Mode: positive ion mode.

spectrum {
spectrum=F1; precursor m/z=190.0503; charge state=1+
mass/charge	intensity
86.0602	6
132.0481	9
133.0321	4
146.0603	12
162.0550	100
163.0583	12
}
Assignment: [M+H]+ of C10H7NO3; best candidate, uncertain: Kynurenic acid, O=C(O)c1cc(=O)c2ccccc2[nH]1. Class: Quinolines and derivatives. Retention time: 46 s.
Structure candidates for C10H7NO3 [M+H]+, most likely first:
- 0.57 Kynurenic acid, O=C(O)c1cc(=O)c2ccccc2[nH]1
- 0.05 8-hydroxy-2-quinolinecarboxylic acid, O=C(O)c1ccc2cccc(O)c2n1
- 0.38 something else
Peaks:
- 162.0550 C9H8NO2+ (CO lost)
- 146.0603 C9H8NO+ (CO2 lost)

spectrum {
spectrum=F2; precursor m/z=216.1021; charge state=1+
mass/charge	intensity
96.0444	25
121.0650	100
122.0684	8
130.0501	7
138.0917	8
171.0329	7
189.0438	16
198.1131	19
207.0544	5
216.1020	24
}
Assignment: Tentative composition C13H14NO2+. Retention time: 46 s.
Peaks:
- 216.1020 C13H14NO2+ precursor
- 121.0650 C8H9O+ (C5H5NO lost)
- 96.0444 C5H6NO+ (C8H8O lost)

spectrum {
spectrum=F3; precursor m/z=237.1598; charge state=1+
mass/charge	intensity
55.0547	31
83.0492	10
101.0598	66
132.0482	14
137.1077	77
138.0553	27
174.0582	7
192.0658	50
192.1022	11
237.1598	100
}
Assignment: The ion is C13H21N2O2+. This scan alone may not settle the call. Retention time: 47 s.
Peaks:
- 237.1598 C13H21N2O2+ precursor
- 192.1022 C11H14NO2+ (C2H7N lost)
- 138.0553 C7H8NO2+ (C6H13N lost)
- 137.1077 C8H13N2+ (C5H8O2 lost)
- 101.0598 C5H9O2+ (C8H12N2 lost)
- 83.0492 C5H7O+ (C8H14N2O lost)
- 55.0547 C4H7+ (C9H14N2O2 lost)

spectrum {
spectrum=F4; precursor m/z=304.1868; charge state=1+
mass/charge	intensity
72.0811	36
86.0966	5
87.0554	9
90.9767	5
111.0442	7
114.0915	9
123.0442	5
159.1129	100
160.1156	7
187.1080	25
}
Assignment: Tentatively Ser-Val-Val, CC(C)C(NC(=O)C(NC(=O)C(N)CO)C(C)C)C(=O)O or a related isomer (C13H25N3O5, [M+H]+). Retention time: 47 s.
Structure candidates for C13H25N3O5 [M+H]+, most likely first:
- 0.64 Ser-Val-Val, CC(C)C(NC(=O)C(NC(=O)C(N)CO)C(C)C)C(=O)O
- 0.36 something else
Peaks:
- 187.1080 C8H15N2O3+ (C5H11NO2 lost)
- 159.1129 C7H15N2O2+ (C6H11NO3 lost)
- 123.0442 C7H7O2+ (C6H19N3O3 lost)
- 114.0915 C6H12NO+ (C7H14N2O4 lost)
- 111.0442 C6H7O2+ (C7H19N3O3 lost)
- 87.0554 C3H7N2O+
- 86.0966 C5H12N+
- 72.0811 C4H10N+

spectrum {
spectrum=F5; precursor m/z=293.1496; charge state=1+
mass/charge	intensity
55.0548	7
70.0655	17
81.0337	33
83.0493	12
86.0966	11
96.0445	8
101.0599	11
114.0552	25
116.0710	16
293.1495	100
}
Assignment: Tentative composition C15H21N2O4+. Retention time: 48 s.
Peaks:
- 293.1495 C15H21N2O4+ precursor
- 116.0710 C5H10NO2+ (C10H11NO2 lost)
- 114.0552 C5H8NO2+ (C10H13NO2 lost)
- 101.0599 C5H9O2+ (C10H12N2O2 lost)
- 96.0445 C5H6NO+ (C10H15NO3 lost)
- 86.0966 C5H12N+
- 83.0493 C5H7O+
- 81.0337 C5H5O+
- 70.0655 C4H8N+
- 55.0548 C4H7+

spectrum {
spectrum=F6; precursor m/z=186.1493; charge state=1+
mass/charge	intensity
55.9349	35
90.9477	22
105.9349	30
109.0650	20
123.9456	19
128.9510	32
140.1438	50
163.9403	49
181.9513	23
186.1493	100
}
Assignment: Ion C10H20NO2+, likely [M+H]+ of C10H19NO2; structure open. Some main peaks are unassigned, so the spectrum may be mixed. Retention time: 49 s.

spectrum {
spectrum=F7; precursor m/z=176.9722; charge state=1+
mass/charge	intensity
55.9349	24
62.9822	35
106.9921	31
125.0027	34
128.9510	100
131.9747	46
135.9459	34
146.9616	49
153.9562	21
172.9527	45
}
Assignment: Likely inorganic or metal-containing ion. Retention time: 50 s.

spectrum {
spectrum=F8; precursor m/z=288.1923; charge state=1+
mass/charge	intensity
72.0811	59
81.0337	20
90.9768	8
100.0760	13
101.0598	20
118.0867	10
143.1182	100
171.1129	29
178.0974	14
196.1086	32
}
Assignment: Tentatively Ala-Val-Val, CC(N)C(=O)NC(C(=O)NC(C(=O)O)C(C)C)C(C)C or a related isomer (C13H25N3O4, [M+H]+). Retention time: 52 s.
Structure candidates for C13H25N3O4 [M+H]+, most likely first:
- 0.58 Ala-Val-Val, CC(N)C(=O)NC(C(=O)NC(C(=O)O)C(C)C)C(C)C
- 0.42 something else
Peaks:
- 171.1129 C8H15N2O2+ (C5H11NO2 lost)
- 143.1182 C7H15N2O+ (C6H11NO3 lost)
- 118.0867 C5H12NO2+ (C8H14N2O2 lost)
- 101.0598 C5H9O2+ (C8H17N3O2 lost)
- 100.0760 C5H10NO+ (C8H16N2O3 lost)
- 81.0337 C5H5O+
- 72.0811 C4H10N+

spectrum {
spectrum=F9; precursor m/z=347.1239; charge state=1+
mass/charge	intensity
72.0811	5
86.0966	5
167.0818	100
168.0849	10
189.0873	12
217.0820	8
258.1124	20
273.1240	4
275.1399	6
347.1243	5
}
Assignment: Ion C17H19N2O6+, likely [M+H]+ of C17H18N2O6; structure open. Retention time: 52 s.
Peaks:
- 347.1243 C17H19N2O6+ precursor
- 275.1399 C15H19N2O3+ (C2O3 lost)
- 273.1240 C15H17N2O3+ (C2H2O3 lost)
- 258.1124 C15H16NO3+ (C2H3NO3 lost)
- 217.0820 C8H13N2O5+ (C9H6O lost)
- 189.0873 C7H13N2O4+ (C10H6O2 lost)
- 167.0818 C8H11N2O2+ (C9H8O4 lost)
- 86.0966 C5H12N+
- 72.0811 C4H10N+

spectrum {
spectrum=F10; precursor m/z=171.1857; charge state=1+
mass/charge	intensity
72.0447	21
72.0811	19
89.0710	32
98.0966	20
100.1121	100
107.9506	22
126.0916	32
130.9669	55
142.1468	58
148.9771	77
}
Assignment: Ion C10H23N2+, likely [M+H]+ of C10H22N2; structure open. Some main peaks are unassigned, so the spectrum may be mixed. Retention time: 52 s.

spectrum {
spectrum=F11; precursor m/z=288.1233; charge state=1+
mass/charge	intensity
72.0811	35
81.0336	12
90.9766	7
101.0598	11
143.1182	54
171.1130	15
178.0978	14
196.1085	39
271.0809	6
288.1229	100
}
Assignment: Tentative composition C16H18NO4+. This scan alone may not settle the call. Retention time: 53 s.

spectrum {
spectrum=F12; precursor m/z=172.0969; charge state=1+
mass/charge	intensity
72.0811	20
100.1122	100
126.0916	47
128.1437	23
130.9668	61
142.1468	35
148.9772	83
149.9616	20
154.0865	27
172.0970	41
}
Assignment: Ion C8H14NO3+, likely [M+H]+ of C8H13NO3; structure open. Some main peaks are unassigned, so the spectrum may be mixed. Retention time: 53 s.

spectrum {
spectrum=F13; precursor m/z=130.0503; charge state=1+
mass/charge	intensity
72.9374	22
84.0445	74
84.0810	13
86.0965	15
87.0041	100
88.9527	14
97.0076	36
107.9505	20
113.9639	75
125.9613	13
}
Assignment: The ion is C5H8NO3+. Possibly formed in the source. Some main peaks are unassigned, so the spectrum may be mixed. Retention time: 55 s.

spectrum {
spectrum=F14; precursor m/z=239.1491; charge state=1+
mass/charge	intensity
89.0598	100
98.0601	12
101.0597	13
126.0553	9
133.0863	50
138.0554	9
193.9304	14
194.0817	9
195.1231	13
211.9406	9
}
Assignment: Tentatively pentaethylene glycol, OCCOCCOCCOCCOCCO or a related isomer (C10H22O6, [M+H]+). Retention time: 56 s.
Structure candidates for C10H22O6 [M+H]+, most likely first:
- 0.43 pentaethylene glycol, OCCOCCOCCOCCOCCO
- 0.57 something else
Peaks:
- 195.1231 C8H19O5+ (C2H4O lost)
- 133.0863 C6H13O3+ (C4H10O3 lost)
- 101.0597 C5H9O2+ (C5H14O4 lost)
- 89.0598 C4H9O2+ (C6H14O4 lost)

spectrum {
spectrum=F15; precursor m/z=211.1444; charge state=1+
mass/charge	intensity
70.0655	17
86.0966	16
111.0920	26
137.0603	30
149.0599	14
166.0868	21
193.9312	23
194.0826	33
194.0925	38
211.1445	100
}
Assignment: Tentative composition C11H19N2O2+. Retention time: 56 s.
Peaks:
- 211.1445 C11H19N2O2+ precursor
- 166.0868 C9H12NO2+ (C2H7N lost)
- 137.0603 C8H9O2+ (C3H10N2 lost)
- 111.0920 C6H11N2+ (C5H8O2 lost)
- 86.0966 C5H12N+ (C6H7NO2 lost)
- 70.0655 C4H8N+ (C7H11NO2 lost)

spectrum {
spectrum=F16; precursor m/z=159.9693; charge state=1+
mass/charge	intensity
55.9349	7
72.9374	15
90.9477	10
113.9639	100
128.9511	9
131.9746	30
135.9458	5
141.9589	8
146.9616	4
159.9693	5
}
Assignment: Likely inorganic or metal-containing ion. Retention time: 57 s.

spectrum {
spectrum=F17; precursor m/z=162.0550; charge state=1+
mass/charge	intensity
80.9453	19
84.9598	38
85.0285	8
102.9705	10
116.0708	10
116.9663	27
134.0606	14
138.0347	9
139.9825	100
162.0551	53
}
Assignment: Likely magnesium adduct ion: MgC3H12N3OS+. Retention time: 58 s.

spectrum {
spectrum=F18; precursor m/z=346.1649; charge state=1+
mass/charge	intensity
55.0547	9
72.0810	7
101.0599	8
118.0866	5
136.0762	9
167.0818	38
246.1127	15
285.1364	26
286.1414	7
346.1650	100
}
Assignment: Tentative composition C19H24NO5+. This scan alone may not settle the call. Retention time: 59 s.
Peaks:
- 346.1650 C19H24NO5+ precursor
- 285.1364 C17H19NO3+•
- 246.1127 C14H16NO3+ (C5H8O2 lost)
- 136.0762 C8H10NO+
- 118.0866 C5H12NO2+
- 101.0599 C5H9O2+
- 72.0810 C4H10N+
- 55.0547 C4H7+

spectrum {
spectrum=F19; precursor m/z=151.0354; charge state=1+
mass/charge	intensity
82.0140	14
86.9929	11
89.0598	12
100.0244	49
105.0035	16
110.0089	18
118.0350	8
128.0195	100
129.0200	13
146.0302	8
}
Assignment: Likely magnesium adduct ion: MgC5H7N2O2+. Retention time: 59 s.

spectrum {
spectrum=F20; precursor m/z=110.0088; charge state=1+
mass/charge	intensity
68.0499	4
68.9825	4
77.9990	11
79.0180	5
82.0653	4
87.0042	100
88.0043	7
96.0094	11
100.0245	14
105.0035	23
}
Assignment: Likely magnesium adduct ion: MgC3H4NO2+. Retention time: 59 s.

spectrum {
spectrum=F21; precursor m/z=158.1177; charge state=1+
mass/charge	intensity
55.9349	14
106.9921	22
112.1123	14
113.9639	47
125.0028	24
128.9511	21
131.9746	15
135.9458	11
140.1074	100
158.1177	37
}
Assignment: The ion is C8H16NO2+. Some main peaks are unassigned, so the spectrum may be mixed. Retention time: 59 s.

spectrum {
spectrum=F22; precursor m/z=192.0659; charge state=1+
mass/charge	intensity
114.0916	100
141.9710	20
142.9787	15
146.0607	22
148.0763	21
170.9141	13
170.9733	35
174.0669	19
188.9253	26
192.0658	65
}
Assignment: The ion is C10H10NO3+. This scan alone may not settle the call. Some main peaks are unassigned, so the spectrum may be mixed. Retention time: 59 s.

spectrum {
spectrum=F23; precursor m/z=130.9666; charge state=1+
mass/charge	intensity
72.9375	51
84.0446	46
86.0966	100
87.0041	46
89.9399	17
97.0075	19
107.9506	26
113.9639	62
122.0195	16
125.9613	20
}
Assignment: Likely iron adduct ion: FeC2H5NO2+. Retention time: 60 s.

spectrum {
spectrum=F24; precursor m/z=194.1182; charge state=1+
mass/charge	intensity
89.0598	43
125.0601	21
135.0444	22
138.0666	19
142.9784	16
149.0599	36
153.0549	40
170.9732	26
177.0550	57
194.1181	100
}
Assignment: The ion is C11H16NO2+. This scan alone may not settle the call. Retention time: 61 s.

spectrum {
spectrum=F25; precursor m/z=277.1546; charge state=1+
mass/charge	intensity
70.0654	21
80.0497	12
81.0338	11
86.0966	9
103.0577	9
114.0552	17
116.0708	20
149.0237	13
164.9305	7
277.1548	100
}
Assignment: Tentative composition C15H21N2O3+. Retention time: 61 s.
Peaks:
- 277.1548 C15H21N2O3+ precursor
- 149.0237 C8H5O3+ (C7H16N2 lost)
- 116.0708 C5H10NO2+ (C10H11NO lost)
- 114.0552 C5H8NO2+ (C10H13NO lost)
- 86.0966 C5H12N+ (C10H9NO3 lost)
- 81.0338 C5H5O+ (C10H16N2O2 lost)
- 80.0497 C5H6N+ (C10H15NO3 lost)
- 70.0654 C4H8N+

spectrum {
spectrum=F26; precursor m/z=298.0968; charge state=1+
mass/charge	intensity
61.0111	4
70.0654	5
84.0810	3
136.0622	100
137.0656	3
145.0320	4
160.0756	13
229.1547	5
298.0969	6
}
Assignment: Tentative composition C11H16N5O3S+. This scan alone may not settle the call. Retention time: 61 s.
Structure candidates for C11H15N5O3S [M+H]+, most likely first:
- 0.17 5'-methylthioadenosine, CSCC1OC(n2cnc3c(N)ncnc32)C(O)C1O
- 0.83 something else
Peaks:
- 298.0969 C11H16N5O3S+ precursor
- 136.0622 C5H6N5+ (C6H10O3S lost)
- 70.0654 C4H8N+
- 61.0111 C2H5S+

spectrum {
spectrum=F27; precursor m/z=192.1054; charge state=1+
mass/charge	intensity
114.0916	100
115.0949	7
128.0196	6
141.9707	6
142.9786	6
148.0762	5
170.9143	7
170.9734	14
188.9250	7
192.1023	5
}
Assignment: Tentative composition C8H18NO2S+. This spectrum alone may not be enough to confirm it. Retention time: 62 s.
Peaks:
- 114.0916 C6H12NO+ (C2H6OS lost)

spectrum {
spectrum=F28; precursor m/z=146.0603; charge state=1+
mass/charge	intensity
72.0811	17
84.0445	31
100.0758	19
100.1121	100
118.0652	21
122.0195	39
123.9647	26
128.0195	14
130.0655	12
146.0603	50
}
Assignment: The ion is C9H8NO+. This scan alone may not settle the call. Some main peaks are unassigned, so the spectrum may be mixed. Retention time: 62 s.

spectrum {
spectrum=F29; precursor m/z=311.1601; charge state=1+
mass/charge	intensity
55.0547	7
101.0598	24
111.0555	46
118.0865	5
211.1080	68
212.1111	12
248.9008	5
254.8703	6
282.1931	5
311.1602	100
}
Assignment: Tentative composition C15H23N2O5+. Another ion of the same compound would help confirm this. Retention time: 62 s.
Peaks:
- 311.1602 C15H23N2O5+ precursor
- 211.1080 C10H15N2O3+ (C5H8O2 lost)
- 118.0865 C5H12NO2+ (C10H11NO3 lost)
- 111.0555 C5H7N2O+
- 101.0598 C5H9O2+
- 55.0547 C4H7+

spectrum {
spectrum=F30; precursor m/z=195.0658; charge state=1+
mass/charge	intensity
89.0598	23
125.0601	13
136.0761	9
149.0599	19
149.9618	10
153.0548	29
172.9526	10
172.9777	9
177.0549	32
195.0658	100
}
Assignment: Precursor loses H2O to 177.0549, C2H2O to 153.0548, CH2O2 to 149.0599. Low-mass fragments fit 153.0548 C8H9O3+, 125.0601 C7H9O2+, 89.0598 C4H9O2+. Retention time: 63 s.
